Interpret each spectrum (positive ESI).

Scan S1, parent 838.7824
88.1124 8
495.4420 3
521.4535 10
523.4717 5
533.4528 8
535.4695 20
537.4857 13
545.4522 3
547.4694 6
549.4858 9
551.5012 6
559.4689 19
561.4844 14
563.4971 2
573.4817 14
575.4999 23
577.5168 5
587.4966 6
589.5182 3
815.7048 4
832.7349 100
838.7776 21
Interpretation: Tentative composition C52H104NO6+. This scan alone may not settle the call. Some main peaks are unassigned, so the spectrum may be mixed. Retention 10.1 min.

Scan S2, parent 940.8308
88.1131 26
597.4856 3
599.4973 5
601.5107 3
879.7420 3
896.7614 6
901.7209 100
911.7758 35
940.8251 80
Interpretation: Tentative composition C60H110NO6+. This scan alone may not settle the call. Some main peaks are unassigned, so the spectrum may be mixed. Retention 10.1 min.

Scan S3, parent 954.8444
102.1281 17
597.4865 3
599.4951 3
601.5147 3
879.7469 2
896.7629 3
901.7181 85
911.7755 30
940.8264 100 C60H110NO6+ (CH2 lost)
954.8428 52 precursor
Interpretation: Tentative composition C61H112NO6+. Retention 10.1 min.

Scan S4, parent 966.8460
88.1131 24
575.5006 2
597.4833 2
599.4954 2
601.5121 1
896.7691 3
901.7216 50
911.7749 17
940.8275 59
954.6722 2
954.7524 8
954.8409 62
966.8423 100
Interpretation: Tentative composition C62H112NO6+. This scan alone may not settle the call. Retention 10.1 min.

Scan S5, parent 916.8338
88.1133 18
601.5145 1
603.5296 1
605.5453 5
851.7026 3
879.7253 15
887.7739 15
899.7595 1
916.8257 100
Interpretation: Tentative composition C58H110NO6+. This scan alone may not settle the call. Retention 10.2 min.

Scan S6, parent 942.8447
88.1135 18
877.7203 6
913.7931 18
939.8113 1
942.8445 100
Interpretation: Tentative composition C60H112NO6+. This scan alone may not settle the call. Retention 10.3 min.

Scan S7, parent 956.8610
102.1286 27
913.7928 3
939.7643 3
942.8444 100 C60H112NO6+ (CH2 lost)
956.8597 77 precursor
Interpretation: Tentative composition C61H114NO6+. This scan alone may not settle the call. Retention 10.3 min.

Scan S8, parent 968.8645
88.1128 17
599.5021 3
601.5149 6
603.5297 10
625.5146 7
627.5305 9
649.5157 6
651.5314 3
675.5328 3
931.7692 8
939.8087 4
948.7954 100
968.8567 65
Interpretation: Tentative composition C62H114NO6+. Some main peaks are unassigned, so the spectrum may be mixed. Retention 10.3 min.

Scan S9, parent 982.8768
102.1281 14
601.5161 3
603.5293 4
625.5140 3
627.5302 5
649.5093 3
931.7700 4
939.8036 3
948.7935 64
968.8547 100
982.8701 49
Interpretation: Tentative composition C63H116NO6+. Retention 10.3 min.

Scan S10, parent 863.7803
59.0631 8
561.4830 20 C31H65N2O6+
563.4993 33
564.5041 4
565.5145 7
566.5137 2
573.4831 6 C32H65N2O6+
575.5001 21
576.5005 2
577.5132 5 C32H69N2O6+
578.5148 2
587.5004 25 C33H67N2O6+
589.5140 10 C33H69N2O6+
590.5179 2
601.5163 13 C34H69N2O6+
603.5300 7 C34H71N2O6+
825.7513 3
842.8322 2
843.7363 5
860.7655 100
863.7769 73 precursor
Interpretation: Ion formula C53H103N2O6+; adduct and structure open. This ion alone may not settle the call. Retention 10.4 min.

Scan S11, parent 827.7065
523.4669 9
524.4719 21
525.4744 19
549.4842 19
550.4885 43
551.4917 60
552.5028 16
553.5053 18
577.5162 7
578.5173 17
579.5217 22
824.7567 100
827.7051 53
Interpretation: Ion formula C51H96NaO6+; adduct and structure open. This ion alone may not settle the call. Some main peaks are unassigned, so the spectrum may be mixed. Retention 10.4 min.

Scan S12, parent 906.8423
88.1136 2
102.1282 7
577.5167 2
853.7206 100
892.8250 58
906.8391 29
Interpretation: Tentative composition C57H112NO6+. Retention 10.4 min.

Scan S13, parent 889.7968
59.0629 6
263.2368 2
265.2508 2
574.4862 2
575.4995 18
576.5052 51
577.5099 67
578.5200 44
579.5234 48
589.5162 5
590.5190 12
591.5317 3
592.5348 5
601.5148 18
602.5209 55
603.5250 61
604.5352 8
605.5375 5
859.7657 6
872.7741 2
876.7876 25 C54H104N2O6+•
889.7974 100 precursor
Interpretation: Tentative composition C55H105N2O6+. This ion alone may not settle the call. Retention 10.5 min.

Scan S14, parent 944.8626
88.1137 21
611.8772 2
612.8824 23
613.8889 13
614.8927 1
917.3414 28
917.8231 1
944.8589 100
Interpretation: Ion formula C60H114NO6+; adduct and structure open. This scan alone may not settle the call. Retention 10.5 min.

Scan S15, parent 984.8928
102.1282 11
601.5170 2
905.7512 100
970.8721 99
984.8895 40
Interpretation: Tentative composition C63H118NO6+. Retention 10.6 min.

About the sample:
Sample origin: Homo sapiens
Sample: material: plasma
Dataset: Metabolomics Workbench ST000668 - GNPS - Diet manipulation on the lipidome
